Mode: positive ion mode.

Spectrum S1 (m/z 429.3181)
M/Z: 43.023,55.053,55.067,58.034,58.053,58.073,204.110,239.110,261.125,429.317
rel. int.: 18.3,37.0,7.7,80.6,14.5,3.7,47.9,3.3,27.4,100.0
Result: Ion formula probably C22H46NaO6+. A better scan would help confirm this. tR 396 s.

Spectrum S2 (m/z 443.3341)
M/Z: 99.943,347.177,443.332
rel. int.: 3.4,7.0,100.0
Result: Ion formula probably C23H48NaO6+. A better scan would help confirm this. tR 370 s.

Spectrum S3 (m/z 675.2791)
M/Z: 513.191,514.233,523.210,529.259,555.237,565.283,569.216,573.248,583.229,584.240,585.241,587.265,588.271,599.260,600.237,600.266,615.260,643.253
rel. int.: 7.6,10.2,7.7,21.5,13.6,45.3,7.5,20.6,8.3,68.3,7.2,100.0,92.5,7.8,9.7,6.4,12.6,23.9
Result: C37H40N4NaO7+; most likely C37H40N4O7 as [M+Na]+. No structure assigned. A better scan would help confirm this. tR 348 s.
Possible structures for C37H40N4O7 [M+Na]+ (probability): 25% C=Cc1c(C)c2cc3nc(c(C(=O)C(=O)OC)c4[nH]c(cc5nc(cc1[nH]2)C(C)=C5CC)c(C)c4C(=O)OC)C(CCC(=O)OC)C3C | 11% C=Cc1c(C)c2cc3nc(c4c5nc(cc6[nH]c(cc1[nH]2)c(C)c6CC)C(C)=C5C(=O)OC4(OC)C(=O)OC)C(CCC(=O)OC)C3C | 64% other
Assigned peaks: 643.253 C36H36N4NaO6+ (CH4O lost) | 600.237 C36H35NNaO6+ (CH5N3O lost) | 565.283 C34H37N4O4+

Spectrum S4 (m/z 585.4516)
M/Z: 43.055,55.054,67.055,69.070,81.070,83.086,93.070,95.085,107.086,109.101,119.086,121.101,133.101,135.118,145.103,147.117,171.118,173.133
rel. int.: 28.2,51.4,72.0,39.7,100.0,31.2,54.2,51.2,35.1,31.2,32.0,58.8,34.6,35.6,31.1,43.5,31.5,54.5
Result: Ion formula probably C37H61O5+. A better scan would help confirm this. tR 361 s.
Assigned peaks: 173.133 C13H17+ | 147.117 C11H15+ | 133.101 C10H13+ | 121.101 C9H13+ | 119.086 C9H11+ | 109.101 C8H13+ | 107.086 C8H11+ | 95.085 C7H11+ | 93.070 C7H9+ | 83.086 C6H11+ | 81.070 C6H9+ | 69.070 C5H9+ | 67.055 C5H7+ | 55.054 C4H7+ | 43.055 C3H7+

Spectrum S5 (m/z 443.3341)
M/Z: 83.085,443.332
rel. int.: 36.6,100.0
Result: Ion formula probably C23H48NaO6+. A better scan would help confirm this. tR 343 s.
Possible structures for C23H48O6 [M+Na]+ (probability): 22% 2-[2-[2-[2-(2-tridecoxyethoxy)ethoxy]ethoxy]ethoxy]ethanol, CCCCCCCCCCCCCOCCOCCOCCOCCOCCO | 5% CC(C)CCCCCCCCCCOCCOCCOCCOCCOCCO | 3% CC(C)CC(C)CCCC(C)CCOCCOCCOCCOCCOCCO | 70% other
Assigned peaks: 443.332 precursor | 83.085 C6H11+

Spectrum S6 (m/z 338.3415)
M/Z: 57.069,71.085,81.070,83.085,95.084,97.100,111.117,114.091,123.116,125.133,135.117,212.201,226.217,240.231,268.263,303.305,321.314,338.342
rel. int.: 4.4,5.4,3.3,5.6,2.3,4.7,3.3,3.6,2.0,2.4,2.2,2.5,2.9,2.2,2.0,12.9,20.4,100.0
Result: Tentatively the lipid FA 22:1 amide (C22H43NO, [M+H]+). tR 362 s.
Assigned peaks: 338.342 precursor | 321.314 C22H41O+ (NH3 lost) | 303.305 C22H39+ (H2O + NH3 lost) | 268.263 C17H34NO+ (C5H10 lost) | 240.231 C15H30NO+ (C7H14 lost) | 226.217 C14H28NO+ | 212.201 C13H26NO+ | 135.117 C10H15+ | 125.133 C9H17+ | 123.116 C9H15+ | 114.091 C6H12NO+ | 111.117 C8H15+ | 95.084 C7H11+ | 83.085 C6H11+ | 81.070 C6H9+ | 71.085 C5H11+ | 57.069 C4H9+

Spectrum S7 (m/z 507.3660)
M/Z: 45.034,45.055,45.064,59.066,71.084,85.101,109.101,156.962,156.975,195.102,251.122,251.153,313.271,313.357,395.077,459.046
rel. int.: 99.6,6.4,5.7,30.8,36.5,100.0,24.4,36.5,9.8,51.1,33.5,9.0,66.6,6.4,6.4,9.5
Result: Ion formula probably C28H52NaO6+. tR 354 s.
Assigned peaks: 313.271 C19H37O3+ | 195.102 C11H15O3+ | 156.975 C3H2NaO6+ | 109.101 C8H13+ | 85.101 C6H13+ | 71.084 C5H11+ | 45.034 C2H5O+

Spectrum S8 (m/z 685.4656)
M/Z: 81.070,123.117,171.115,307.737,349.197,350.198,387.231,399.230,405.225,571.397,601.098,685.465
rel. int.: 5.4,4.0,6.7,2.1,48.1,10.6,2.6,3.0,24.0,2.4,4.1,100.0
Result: Tentative formulas, best first: C39H66NaO8+ (65% of fragment height). Fragments with one fitting formula: 123.117 C9H15+, 81.070 C6H9+. tR 384 s.

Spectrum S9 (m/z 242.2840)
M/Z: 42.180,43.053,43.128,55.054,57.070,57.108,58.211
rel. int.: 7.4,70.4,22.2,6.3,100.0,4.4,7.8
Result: Ion formula C16H36N+; adduct and structure open. Likely class: Organonitrogen compounds. tR 354 s.
Assigned peaks: 57.070 C4H9+ | 55.054 C4H7+ | 43.053 C3H7+

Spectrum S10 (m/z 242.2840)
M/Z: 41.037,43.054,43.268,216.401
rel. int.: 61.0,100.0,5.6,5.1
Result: Ion formula C16H36N+; adduct and structure open. Likely class: Organonitrogen compounds. tR 350 s.
Assigned peaks: 43.054 C3H7+ | 41.037 C3H5+

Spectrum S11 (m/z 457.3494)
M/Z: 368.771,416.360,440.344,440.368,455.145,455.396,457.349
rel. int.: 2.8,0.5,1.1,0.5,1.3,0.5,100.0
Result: Ion formula probably C24H50NaO6+. A better scan would help confirm this. tR 412 s.

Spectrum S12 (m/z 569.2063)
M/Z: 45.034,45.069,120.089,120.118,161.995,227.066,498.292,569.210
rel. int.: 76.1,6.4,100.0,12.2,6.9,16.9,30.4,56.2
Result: Fragments with one fitting formula: 45.069 C3H9+, 45.034 C2H5O+. tR 370 s.

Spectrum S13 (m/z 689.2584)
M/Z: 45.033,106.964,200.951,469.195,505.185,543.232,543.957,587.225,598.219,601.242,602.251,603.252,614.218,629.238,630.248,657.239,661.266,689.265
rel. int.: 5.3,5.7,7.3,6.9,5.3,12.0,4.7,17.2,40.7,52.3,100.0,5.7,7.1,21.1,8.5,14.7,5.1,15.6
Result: C37H38N4NaO8+; most likely C37H38N4O8 as [M+Na]+. No structure assigned. Likely class: Tetrapyrroles and derivatives. This ion alone may not settle the call. tR 305 s.
Assigned peaks: 661.266 C36H38N4NaO7+ (CO lost) | 614.218 C36H33NNaO7+ (CH5N3O lost) | 45.033 C2H5O+

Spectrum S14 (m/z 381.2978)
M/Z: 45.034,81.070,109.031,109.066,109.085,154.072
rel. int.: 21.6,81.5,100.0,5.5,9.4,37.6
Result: Ion formula C21H42NaO4+; adduct and structure open. This ion alone may not settle the call. Much of the strong signal is not assigned to this ion. tR 321 s.

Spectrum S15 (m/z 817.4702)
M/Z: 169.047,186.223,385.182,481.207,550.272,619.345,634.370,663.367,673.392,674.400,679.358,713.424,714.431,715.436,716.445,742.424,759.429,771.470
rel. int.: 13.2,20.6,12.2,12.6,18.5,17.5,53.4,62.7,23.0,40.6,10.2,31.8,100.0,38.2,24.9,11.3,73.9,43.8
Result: Ion formula probably C43H70NaO13+. A better scan would help confirm this. tR 315 s.
Assigned peaks: 169.047 C6H10NaO4+

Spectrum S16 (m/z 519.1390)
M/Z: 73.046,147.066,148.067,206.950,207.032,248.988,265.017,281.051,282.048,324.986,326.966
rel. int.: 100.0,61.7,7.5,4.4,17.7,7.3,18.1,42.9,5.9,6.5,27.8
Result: Likely siloxane background ion. tR 319 s.

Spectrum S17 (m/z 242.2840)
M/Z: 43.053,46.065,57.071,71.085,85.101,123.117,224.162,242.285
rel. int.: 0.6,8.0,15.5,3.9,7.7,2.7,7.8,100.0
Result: Ion formula C16H36N+; adduct and structure open. tR 313 s.

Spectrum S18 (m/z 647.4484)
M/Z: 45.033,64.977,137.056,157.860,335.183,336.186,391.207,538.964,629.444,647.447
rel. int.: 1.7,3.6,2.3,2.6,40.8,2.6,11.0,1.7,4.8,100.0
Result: C36H64NaO8+; most likely C36H64O8 as [M+Na]+. No structure assigned. A better scan would help confirm this. tR 369 s.
Assigned peaks: 647.447 precursor | 391.207 C20H32NaO6+ | 137.056 C6H10NaO2+ | 45.033 C2H5O+

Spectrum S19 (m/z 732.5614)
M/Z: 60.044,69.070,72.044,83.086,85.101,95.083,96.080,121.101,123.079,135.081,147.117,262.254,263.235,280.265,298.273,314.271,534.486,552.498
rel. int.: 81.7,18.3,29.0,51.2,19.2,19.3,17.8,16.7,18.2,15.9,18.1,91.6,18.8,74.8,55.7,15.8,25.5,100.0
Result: Probably HexCer 34:1;O4, C40H77NO10, as [M+H]+. tR 343 s.
Assigned peaks: 552.498 C34H66NO4+ | 534.486 C34H64NO3+ | 298.273 C18H36NO2+ | 263.235 C18H31O+ | 262.254 C18H32N+ | 147.117 C11H15+ | 135.081 C9H11O+ | 123.079 C8H11O+ | 121.101 C9H13+ | 96.080 C6H10N+ | 85.101 C6H13+ | 83.086 C6H11+ | 72.044 C3H6NO+ | 69.070 C5H9+ | 60.044 C2H6NO+

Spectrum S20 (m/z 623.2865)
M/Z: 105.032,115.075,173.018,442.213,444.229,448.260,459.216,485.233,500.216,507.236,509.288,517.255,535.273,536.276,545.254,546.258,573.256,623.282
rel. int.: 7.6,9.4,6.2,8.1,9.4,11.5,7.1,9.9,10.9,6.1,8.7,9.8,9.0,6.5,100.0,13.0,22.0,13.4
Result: Ion formula probably C36H39N4O6+. tR 336 s.
Assigned peaks: 623.282 precursor | 545.254 C34H33N4O3+ (C2H6O3 lost) | 535.273 C33H35N4O3+ (C3H4O3 lost) | 509.288 C32H37N4O2+ | 507.236 C31H31N4O3+ | 500.216 C29H30N3O5+ | 173.018 C5H5N2O5+ | 115.075 C6H11O2+ | 105.032 C7H5O+

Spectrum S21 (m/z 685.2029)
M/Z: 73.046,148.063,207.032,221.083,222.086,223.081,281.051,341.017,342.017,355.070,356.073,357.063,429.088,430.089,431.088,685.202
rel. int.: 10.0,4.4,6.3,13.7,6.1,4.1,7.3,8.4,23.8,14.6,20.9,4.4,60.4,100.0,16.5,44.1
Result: Likely siloxane background ion. A better scan would help confirm this. tR 416 s.

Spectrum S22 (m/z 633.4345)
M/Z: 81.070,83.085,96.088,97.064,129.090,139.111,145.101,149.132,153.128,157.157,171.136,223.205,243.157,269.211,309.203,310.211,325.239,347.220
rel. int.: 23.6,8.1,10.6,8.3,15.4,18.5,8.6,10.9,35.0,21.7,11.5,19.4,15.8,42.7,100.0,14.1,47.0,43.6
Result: Ion formula probably C35H62NaO8+. This ion alone may not settle the call. tR 394 s.
Assigned peaks: 325.239 C19H33O4+ | 309.203 C16H30NaO4+ | 269.211 C16H29O3+ | 243.157 C11H24NaO4+ | 223.205 C15H27O+ | 171.136 C10H19O2+ | 153.128 C10H17O+ | 149.132 C11H17+ | 145.101 C11H13+ | 139.111 C9H15O+ | 129.090 C7H13O2+ | 97.064 C6H9O+ | 83.085 C6H11+ | 81.070 C6H9+

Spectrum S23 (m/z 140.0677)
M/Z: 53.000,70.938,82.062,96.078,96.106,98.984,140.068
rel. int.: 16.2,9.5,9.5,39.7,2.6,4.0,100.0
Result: Ion formula probably C5H11NNaO2+. tR 311 s.
Possible structures for C5H11NO2 [M+Na]+ (probability): 7% VALINE, CC(C)C(N)C(=O)O | 3% Diethylcarbamic acid, CCN(CC)C(=O)O | 90% other
Assigned peaks: 140.068 precursor | 96.078 C4H11NNa+ (CO2 lost) | 82.062 C3H9NNa+ (C2H2O2 lost) | 53.000 CH2NaO+ (C4H9NO lost)

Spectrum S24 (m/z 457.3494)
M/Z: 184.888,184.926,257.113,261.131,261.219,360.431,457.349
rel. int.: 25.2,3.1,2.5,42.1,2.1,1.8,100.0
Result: Tentatively CCCCCCCCCCCCCCOCCOCCOCCOCCOCCO or a related isomer (C24H50O6, [M+Na]+). A better scan would help confirm this. tR 370 s.
Possible structures for C24H50O6 [M+Na]+ (probability): 63% CCCCCCCCCCCCCCOCCOCCOCCOCCOCCO | 37% other
Assigned peaks: 457.349 precursor | 261.131 C10H22NaO6+

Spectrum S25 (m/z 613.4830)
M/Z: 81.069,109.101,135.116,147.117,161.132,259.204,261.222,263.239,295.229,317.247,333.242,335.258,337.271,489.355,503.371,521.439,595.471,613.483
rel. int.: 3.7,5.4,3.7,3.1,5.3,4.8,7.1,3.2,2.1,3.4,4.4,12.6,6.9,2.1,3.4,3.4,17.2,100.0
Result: Ion formula probably C39H65O5+. tR 338 s.
Assigned peaks: 613.483 precursor | 595.471 C39H63O4+ (H2O lost) | 503.371 C31H51O5+ | 489.355 C30H49O5+ | 337.271 C21H37O3+ | 335.258 C21H35O3+ | 333.242 C21H33O3+ | 317.247 C21H33O2+ | 261.222 C18H29O+ | 259.204 C18H27O+ | 161.132 C12H17+ | 147.117 C11H15+ | 135.116 C10H15+ | 109.101 C8H13+ | 81.069 C6H9+

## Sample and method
Sample origin: Thapsia garganica
Preparation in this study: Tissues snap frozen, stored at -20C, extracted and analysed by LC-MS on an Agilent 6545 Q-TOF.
Project: Thapsia Chemical Defense
Tags: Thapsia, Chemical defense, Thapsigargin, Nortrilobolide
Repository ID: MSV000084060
